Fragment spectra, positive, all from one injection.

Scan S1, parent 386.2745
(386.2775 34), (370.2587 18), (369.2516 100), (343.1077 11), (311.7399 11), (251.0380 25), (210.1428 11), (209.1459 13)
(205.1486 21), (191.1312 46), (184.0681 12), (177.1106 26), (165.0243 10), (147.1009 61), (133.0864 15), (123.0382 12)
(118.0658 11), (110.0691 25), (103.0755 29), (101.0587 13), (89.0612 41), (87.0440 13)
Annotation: Ion formula probably C17H40NO8+. The call may need more than this one scan. tR 3.5 min.

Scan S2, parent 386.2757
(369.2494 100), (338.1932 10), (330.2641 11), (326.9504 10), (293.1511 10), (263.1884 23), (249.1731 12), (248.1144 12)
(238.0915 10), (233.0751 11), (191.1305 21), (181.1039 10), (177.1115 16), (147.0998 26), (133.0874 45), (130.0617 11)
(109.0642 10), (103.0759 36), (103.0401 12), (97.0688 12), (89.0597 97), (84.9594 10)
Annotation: Neutral losses: NH3 to 369.2494. Low-mass fragments fit 103.0759 C5H11O2+, 89.0597 C4H9O2+. Commonly read as 89.0597 (polyethylene glycol unit), though other structures fit. tR 3.5 min.

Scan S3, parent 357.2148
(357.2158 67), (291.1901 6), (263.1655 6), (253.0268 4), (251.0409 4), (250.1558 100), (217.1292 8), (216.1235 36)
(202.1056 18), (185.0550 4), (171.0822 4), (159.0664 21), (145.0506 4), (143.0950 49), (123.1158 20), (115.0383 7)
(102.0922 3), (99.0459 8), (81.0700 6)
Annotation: Low-mass fragments fit 81.0700 C6H9+. tR 3.5 min.

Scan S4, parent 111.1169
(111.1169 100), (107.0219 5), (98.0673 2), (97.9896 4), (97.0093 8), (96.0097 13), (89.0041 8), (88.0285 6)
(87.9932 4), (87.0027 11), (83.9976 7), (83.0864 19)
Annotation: Ion formula probably C8H15+. tR 3.5 min.

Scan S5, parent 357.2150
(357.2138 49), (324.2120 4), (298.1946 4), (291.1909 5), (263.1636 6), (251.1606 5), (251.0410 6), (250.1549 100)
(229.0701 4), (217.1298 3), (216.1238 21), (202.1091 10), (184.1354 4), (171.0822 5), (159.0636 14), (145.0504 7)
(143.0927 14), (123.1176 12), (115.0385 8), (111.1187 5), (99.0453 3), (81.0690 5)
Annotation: Low-mass fragments fit 143.0927 C5H11N4O+, 115.0385 C5H7O3+. tR 3.5 min.

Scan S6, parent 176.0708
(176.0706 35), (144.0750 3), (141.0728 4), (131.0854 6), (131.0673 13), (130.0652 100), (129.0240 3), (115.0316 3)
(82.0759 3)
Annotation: Likely Indole-3-acetic acid, O=C(O)Cc1c[nH]c2ccccc12 (C10H9NO2, [M+H]+). A better scan would help confirm this. Confidence 0.77. tR 3.5 min.
Annotated peaks: 130.0652 = C9H8N+ indolylmethyl (quinolinium) | 176.0706 = C10H10NO2+ precursor
Possible structures for C10H9NO2 [M+H]+ (probability): Indole-3-acetic acid, O=C(O)Cc1c[nH]c2ccccc12 (0.77) | other (0.23)

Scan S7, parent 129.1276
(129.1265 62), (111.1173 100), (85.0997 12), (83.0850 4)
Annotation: Ion formula probably C8H17O+. Another ion of the same compound would help confirm this. Confidence 0.66. tR 3.5 min.
Annotated peaks: 111.1173 = C8H15+ loss of H2O | 129.1265 = C8H17O+ precursor

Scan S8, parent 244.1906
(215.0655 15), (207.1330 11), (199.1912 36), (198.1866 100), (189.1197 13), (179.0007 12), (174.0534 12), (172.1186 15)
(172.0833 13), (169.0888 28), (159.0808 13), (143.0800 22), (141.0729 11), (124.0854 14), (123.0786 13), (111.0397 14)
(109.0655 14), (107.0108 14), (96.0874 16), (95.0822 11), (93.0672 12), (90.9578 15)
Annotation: Ion formula probably C13H26NO3+. Some main peaks are unassigned, so the spectrum may be mixed. tR 3.6 min.

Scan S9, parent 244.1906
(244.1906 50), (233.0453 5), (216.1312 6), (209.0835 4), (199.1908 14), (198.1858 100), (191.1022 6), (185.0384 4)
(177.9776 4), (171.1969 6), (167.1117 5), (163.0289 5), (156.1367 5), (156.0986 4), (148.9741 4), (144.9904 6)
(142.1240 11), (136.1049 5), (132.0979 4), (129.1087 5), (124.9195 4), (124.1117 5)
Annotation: Likely formula C13H25NO3 ([M+H]+, ion C13H26NO3+). Likely class: Carboxylic acids and derivatives. Confidence 0.80. tR 3.7 min.
Annotated peaks: 124.1117 = C8H14N+ | 198.1858 = C12H24NO+ loss of CH2O2 | 244.1906 = C13H26NO3+ precursor

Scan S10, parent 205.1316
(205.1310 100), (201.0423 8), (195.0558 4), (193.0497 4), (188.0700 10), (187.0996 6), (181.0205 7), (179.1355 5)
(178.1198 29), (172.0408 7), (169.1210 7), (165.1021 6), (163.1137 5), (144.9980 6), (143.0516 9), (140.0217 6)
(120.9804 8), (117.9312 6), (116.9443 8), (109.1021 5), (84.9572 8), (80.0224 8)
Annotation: The ion is C10H18N2NaO+. A better scan would help confirm this. tR 3.7 min.

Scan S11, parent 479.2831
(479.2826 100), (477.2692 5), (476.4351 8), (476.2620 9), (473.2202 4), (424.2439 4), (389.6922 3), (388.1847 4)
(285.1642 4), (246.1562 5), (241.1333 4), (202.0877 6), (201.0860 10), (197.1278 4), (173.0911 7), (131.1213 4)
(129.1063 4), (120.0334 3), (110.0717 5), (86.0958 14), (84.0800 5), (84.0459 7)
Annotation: Low-mass fragments fit 110.0717 C5H8N3+, 86.0958 C5H12N+. Commonly read as 110.0717 (histidine immonium), 86.0958 (leucine or isoleucine immonium), though other structures fit. tR 3.7 min.

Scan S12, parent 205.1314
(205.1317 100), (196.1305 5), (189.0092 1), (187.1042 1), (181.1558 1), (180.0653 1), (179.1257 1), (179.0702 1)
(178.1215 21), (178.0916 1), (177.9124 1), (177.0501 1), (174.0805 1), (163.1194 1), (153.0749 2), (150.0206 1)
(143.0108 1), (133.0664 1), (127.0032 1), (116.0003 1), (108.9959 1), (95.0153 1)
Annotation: The ion is C10H18N2NaO+. A better scan would help confirm this. tR 3.8 min.

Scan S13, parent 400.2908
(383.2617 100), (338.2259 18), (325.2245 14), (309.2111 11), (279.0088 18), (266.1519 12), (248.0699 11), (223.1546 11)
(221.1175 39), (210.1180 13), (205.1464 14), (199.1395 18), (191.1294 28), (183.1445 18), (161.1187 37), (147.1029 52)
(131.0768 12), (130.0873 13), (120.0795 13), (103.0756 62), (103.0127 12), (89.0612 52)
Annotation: Low-mass fragments fit 103.0756 C5H11O2+. tR 3.8 min.

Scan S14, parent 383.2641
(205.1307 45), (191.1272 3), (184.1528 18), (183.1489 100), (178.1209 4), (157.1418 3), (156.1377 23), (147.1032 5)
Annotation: Ion formula probably C18H39O8+. The call may need more than this one scan. Some main peaks are unassigned, so the spectrum may be mixed. tR 3.8 min.

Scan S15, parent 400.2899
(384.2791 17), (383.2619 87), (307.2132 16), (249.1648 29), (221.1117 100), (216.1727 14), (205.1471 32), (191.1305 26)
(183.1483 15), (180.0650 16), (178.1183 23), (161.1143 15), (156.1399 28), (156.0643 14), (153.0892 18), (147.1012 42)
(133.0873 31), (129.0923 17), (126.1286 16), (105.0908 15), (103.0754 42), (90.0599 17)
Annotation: Low-mass fragments fit 105.0908 C5H13O2+, 103.0754 C5H11O2+. tR 3.8 min.

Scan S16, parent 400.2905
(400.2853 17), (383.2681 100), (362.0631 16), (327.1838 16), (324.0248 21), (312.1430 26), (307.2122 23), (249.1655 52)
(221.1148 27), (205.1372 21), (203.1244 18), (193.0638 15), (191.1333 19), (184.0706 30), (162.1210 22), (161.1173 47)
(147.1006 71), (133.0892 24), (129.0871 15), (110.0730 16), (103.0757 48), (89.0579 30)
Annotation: Ion formula probably C18H42NO8+. The call may need more than this one scan. Some main peaks are unassigned, so the spectrum may be mixed. tR 3.9 min.

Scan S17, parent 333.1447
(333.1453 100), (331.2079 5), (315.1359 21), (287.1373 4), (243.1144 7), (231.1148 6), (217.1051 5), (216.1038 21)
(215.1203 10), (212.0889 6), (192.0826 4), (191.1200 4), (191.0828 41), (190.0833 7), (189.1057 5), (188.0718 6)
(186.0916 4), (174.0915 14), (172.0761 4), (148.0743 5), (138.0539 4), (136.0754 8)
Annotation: Ion formula probably C17H21N2O5+. A better scan would help confirm this. tR 3.9 min.

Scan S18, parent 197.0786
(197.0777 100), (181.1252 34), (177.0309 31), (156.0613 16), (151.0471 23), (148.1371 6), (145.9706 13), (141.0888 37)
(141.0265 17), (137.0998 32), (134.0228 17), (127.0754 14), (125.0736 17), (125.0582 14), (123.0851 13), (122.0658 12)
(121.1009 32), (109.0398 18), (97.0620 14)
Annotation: The ion is C8H14NaO4+. Another ion of the same compound would help confirm this. Some main peaks are unassigned, so the spectrum may be mixed. tR 3.9 min.

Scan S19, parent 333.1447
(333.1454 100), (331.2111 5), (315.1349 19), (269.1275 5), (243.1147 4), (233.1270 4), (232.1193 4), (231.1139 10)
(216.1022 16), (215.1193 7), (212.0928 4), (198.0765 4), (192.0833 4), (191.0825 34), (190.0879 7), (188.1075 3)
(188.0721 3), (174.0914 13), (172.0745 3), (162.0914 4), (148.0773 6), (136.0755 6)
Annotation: Likely formula C17H20N2O5 ([M+H]+, ion C17H21N2O5+). Confidence 0.86. tR 3.9 min.
Annotated peaks: 136.0755 = C8H10NO+ | 162.0914 = C10H12NO+ | 174.0914 = C11H12NO+ | 188.1075 = C12H14NO+ | 191.0825 = C10H11N2O2+ | 198.0765 = C9H12NO4+ | 216.1022 = C13H14NO2+ | 231.1139 = C13H15N2O2+ | 269.1275 = C16H17N2O2+ loss of CH2O2 + H2O | 315.1349 = C17H19N2O4+ loss of H2O | 333.1454 = C17H21N2O5+ precursor

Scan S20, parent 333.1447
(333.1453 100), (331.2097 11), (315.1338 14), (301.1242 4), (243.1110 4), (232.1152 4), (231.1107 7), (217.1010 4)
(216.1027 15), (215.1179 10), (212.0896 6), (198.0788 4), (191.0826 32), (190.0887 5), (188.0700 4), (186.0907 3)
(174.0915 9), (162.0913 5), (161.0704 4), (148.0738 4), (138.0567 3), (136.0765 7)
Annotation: Likely formula C17H20N2O5 ([M+H]+, ion C17H21N2O5+). Confidence 0.84. tR 3.9 min.
Annotated peaks: 136.0765 = C8H10NO+ | 161.0704 = C9H9N2O+ | 162.0913 = C10H12NO+ | 174.0915 = C11H12NO+ | 186.0907 = C12H12NO+ | 188.0700 = C11H10NO2+ | 191.0826 = C10H11N2O2+ | 198.0788 = C12H10N2O+• | 215.1179 = C13H15N2O+ | 216.1027 = C13H14NO2+ | 243.1110 = C11H17NO5+• | 315.1338 = C17H19N2O4+ loss of H2O | 333.1453 = C17H21N2O5+ precursor

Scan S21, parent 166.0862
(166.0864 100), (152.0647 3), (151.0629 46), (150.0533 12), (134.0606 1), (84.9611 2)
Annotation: Likely formula C9H11NO2 ([M+H]+, ion C9H12NO2+). A better scan would help confirm this. Confidence 0.87. tR 3.9 min.
Annotated peaks: 151.0629 = C8H9NO2+• | 166.0864 = C9H12NO2+ precursor
Possible structures for C9H11NO2 [M+H]+ (probability): 4-(Dimethylamino)benzoic acid, CN(C)c1ccc(C(=O)O)cc1 (0.34) | other (0.66)

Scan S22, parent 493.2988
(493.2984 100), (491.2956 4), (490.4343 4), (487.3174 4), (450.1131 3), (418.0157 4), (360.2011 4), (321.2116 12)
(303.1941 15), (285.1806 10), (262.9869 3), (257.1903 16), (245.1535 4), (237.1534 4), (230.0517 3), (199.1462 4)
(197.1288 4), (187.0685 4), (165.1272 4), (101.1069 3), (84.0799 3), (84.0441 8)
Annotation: Low-mass fragments fit 165.1272 C11H17O+, 101.1069 C5H13N2+, 84.0441 C4H6NO+. Commonly read as 84.0441 (glutamate or glutamine fragment), though other structures fit. tR 4.0 min.

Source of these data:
Organism: Homo sapiens
Mass spectrometer: maXis 4G
Preparation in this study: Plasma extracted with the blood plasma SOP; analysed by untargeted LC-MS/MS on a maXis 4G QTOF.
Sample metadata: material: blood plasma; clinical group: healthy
Study: Nobel twin study blood plasma
Repository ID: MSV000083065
